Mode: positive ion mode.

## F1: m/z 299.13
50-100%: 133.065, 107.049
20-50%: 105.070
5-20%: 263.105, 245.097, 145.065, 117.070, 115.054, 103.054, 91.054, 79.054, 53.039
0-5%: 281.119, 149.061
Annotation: By mass alone: 117.070 C9H9+, 115.054 C9H7+, 105.070 C8H9+, 103.054 C8H7+, 91.054 C7H7+, 79.054 C6H7+, 53.039 C4H5+. RT = 4.5 min

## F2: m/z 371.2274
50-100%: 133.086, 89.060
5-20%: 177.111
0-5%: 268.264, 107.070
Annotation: By mass alone: 133.086 C6H13O3+, 89.060 C4H9O2+. Possible markers: 133.086 (polyethylene glycol unit), 89.060 (polyethylene glycol unit). RT = 4.3 min

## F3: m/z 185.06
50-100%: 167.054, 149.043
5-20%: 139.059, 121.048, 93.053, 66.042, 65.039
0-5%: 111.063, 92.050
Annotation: Likely siloxane background ion. Estimated probability 0.95. RT = 4.4 min

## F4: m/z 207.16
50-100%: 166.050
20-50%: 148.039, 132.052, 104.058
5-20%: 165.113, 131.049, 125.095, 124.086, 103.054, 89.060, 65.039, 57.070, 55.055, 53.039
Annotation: By mass alone: 89.060 C4H9O2+, 57.070 C4H9+. Possible markers: 89.060 (polyethylene glycol unit). RT = 4.5 min

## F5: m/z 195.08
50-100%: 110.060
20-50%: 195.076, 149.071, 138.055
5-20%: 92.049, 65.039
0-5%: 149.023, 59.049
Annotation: By mass alone: 65.039 C5H5+. RT = 4.5 min

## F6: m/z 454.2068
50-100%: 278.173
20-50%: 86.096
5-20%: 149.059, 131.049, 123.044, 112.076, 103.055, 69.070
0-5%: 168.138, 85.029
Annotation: By mass alone: 123.044 C7H7O2+, 112.076 C6H10NO+, 103.055 C8H7+, 86.096 C5H12N+, 69.070 C5H9+. Possible markers: 86.096 (leucine or isoleucine immonium). RT = 4.5 min

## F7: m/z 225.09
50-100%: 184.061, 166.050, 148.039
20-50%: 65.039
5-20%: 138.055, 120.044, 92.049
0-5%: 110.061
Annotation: By mass alone: 92.049 C6H6N+, 65.039 C5H5+. RT = 4.5 min

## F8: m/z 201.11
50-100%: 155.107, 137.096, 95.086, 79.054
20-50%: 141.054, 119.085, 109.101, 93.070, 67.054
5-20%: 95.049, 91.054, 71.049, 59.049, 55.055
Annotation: By mass alone: 141.054 C7H9O3+, 59.049 C3H7O+. RT = 4.4 min

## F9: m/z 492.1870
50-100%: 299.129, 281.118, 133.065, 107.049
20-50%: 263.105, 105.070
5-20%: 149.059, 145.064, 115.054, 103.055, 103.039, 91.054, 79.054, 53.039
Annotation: By mass alone: 115.054 C9H7+, 105.070 C8H9+, 103.055 C8H7+, 103.039 C4H7O3+, 91.054 C7H7+, 79.054 C6H7+, 53.039 C4H5+. RT = 4.4 min

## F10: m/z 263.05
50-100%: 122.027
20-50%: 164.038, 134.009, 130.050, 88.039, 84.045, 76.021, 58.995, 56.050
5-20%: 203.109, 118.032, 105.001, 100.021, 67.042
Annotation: By mass alone: 130.050 C5H8NO3+, 88.039 C3H6NO2+, 84.045 C4H6NO+, 56.050 C3H6N+. Possible markers: 84.045 (glutamate or glutamine fragment). RT = 4.5 min

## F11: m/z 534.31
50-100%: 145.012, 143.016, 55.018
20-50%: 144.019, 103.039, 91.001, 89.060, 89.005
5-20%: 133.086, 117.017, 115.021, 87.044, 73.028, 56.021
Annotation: By mass alone: 103.039 C4H7O3+, 89.060 C4H9O2+, 87.044 C4H7O2+, 73.028 C3H5O2+, 55.018 C3H3O+. Possible markers: 89.060 (polyethylene glycol unit). RT = 4.4 min

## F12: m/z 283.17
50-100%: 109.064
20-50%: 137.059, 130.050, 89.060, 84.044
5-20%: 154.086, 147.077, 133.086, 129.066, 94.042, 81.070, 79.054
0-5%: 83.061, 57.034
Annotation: By mass alone: 133.086 C6H13O3+, 109.064 C7H9O+, 89.060 C4H9O2+, 81.070 C6H9+, 79.054 C6H7+. Possible markers: 133.086 (polyethylene glycol unit), 89.060 (polyethylene glycol unit). RT = 4.5 min

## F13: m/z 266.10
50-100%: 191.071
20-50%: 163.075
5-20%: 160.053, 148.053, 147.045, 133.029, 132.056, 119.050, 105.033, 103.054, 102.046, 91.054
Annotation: By mass alone: 103.054 C8H7+, 91.054 C7H7+. Possible markers: 91.054 (benzyl or tropylium). RT = 4.4 min

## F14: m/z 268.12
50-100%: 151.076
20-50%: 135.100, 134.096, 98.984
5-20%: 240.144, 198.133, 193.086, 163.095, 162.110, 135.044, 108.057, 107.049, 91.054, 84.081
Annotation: By mass alone: 134.096 C9H12N+, 91.054 C7H7+, 84.081 C5H10N+. RT = 4.4 min

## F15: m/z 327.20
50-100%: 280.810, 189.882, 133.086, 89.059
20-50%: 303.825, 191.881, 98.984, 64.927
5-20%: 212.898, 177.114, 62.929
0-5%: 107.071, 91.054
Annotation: By mass alone: 133.086 C6H13O3+, 89.059 C4H9O2+. Possible markers: 133.086 (polyethylene glycol unit), 89.059 (polyethylene glycol unit). RT = 4.4 min

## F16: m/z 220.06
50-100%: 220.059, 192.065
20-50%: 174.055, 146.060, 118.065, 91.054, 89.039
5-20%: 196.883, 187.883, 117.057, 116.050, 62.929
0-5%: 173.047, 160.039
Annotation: By mass alone: 118.065 C8H8N+, 116.050 C8H6N+, 91.054 C7H7+, 89.039 C7H5+. Possible markers: 91.054 (benzyl or tropylium). RT = 4.5 min

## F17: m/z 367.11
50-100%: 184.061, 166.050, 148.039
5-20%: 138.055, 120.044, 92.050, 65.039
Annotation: The ion at 184.061 would be the monomer if this is a proton-bound dimer. By mass alone: 138.055 C7H8NO2+, 92.050 C6H6N+, 65.039 C5H5+. RT = 4.5 min

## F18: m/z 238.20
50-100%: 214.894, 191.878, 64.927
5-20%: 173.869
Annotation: Likely inorganic or metal-containing ion. Estimated probability 0.80. RT = 4.4 min

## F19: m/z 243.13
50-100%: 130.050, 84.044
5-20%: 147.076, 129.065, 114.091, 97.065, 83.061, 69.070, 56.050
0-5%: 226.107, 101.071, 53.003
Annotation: By mass alone: 147.076 C5H11N2O3+, 114.091 C6H12NO+, 69.070 C5H9+, 56.050 C3H6N+. RT = 4.5 min

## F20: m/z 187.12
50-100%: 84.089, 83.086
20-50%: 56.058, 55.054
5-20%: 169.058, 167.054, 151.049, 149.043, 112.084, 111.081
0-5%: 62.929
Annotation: By mass alone: 111.081 C7H11O+, 83.086 C6H11+, 55.054 C4H7+. RT = 4.5 min

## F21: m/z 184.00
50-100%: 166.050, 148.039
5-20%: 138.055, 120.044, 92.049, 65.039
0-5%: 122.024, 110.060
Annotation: Unknown. RT = 4.4 min

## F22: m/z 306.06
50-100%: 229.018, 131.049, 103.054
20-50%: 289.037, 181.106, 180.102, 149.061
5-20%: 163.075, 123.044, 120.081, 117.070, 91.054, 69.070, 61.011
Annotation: By mass alone: 123.044 C7H7O2+, 120.081 C8H10N+, 117.070 C9H9+, 103.054 C8H7+, 91.054 C7H7+, 69.070 C5H9+. Possible markers: 91.054 (benzyl or tropylium). RT = 4.3 min

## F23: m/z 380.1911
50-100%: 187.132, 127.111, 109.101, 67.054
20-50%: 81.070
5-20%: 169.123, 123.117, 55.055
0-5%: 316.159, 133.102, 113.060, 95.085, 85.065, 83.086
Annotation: By mass alone: 169.123 C10H17O2+, 127.111 C8H15O+, 123.117 C9H15+, 109.101 C8H13+, 81.070 C6H9+, 67.054 C5H7+, 55.055 C4H7+. RT = 4.3 min

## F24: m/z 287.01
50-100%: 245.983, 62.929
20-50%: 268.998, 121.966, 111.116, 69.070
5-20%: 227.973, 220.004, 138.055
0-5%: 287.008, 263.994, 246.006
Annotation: By mass alone: 69.070 C5H9+. RT = 4.5 min

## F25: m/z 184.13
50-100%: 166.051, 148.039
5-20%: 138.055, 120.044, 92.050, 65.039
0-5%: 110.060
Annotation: Unknown. RT = 4.4 min

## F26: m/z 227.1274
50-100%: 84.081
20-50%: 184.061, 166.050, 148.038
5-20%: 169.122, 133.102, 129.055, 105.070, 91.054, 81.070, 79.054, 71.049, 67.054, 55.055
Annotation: By mass alone: 169.122 C10H17O2+, 129.055 C6H9O3+, 105.070 C8H9+, 91.054 C7H7+, 84.081 C5H10N+, 81.070 C6H9+, 79.054 C6H7+, 71.049 C4H7O+, 67.054 C5H7+, 55.055 C4H7+. Possible markers: 91.054 (benzyl or tropylium), 84.081 (lysine or pipecolate immonium). RT = 4.5 min

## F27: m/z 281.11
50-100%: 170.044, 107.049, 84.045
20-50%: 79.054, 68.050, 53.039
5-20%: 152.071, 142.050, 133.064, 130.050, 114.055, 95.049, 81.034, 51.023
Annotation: By mass alone: 152.071 C8H10NO2+, 142.050 C6H8NO3+, 130.050 C5H8NO3+, 114.055 C5H8NO2+, 107.049 C7H7O+, 84.045 C4H6NO+, 81.034 C5H5O+, 79.054 C6H7+, 68.050 C4H6N+, 53.039 C4H5+, 51.023 C4H3+. Possible markers: 84.045 (glutamate or glutamine fragment). RT = 4.5 min

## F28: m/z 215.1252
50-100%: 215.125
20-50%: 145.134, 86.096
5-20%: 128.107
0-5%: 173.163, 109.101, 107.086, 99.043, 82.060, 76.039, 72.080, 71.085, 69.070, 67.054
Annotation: By mass alone: 145.134 C7H17N2O+, 86.096 C5H12N+, 72.080 C4H10N+, 71.085 C5H11+. Possible markers: 86.096 (leucine or isoleucine immonium). RT = 4.4 min

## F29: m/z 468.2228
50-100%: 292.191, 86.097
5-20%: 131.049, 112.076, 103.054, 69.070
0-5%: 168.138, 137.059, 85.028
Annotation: By mass alone: 112.076 C6H10NO+, 103.054 C8H7+, 86.097 C5H12N+, 69.070 C5H9+. Possible markers: 86.097 (leucine or isoleucine immonium). RT = 4.3 min

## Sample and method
Source: Homo sapiens
Acquired on: Q Exactive
Clinical group: resistant hypertension patients
Method: pHILIC, Q Exactive, positive mode MS/MS
Extract: chloroform/methanol/water (1:3:1)
Smoking: NonSmoker
Material: urine
Title: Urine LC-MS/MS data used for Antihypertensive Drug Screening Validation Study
